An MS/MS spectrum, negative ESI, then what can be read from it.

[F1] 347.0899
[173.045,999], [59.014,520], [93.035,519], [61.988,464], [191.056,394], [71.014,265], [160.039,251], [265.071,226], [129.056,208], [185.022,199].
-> Low-mass fragments fit 129.056 C6H9O3-, 93.035 C6H5O-, 71.014 C3H3O2-, 59.014 C2H3O2-. Often a marker: 93.035 (phenolate); isomers are possible. Energy setting: 27.5.

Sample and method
Source given for the study: Calystegia hederacea
Mass spectrometer: Q Exactive
Project: Reference metabolome of Calystegia hederacea, several tissues, redundant spectra removed
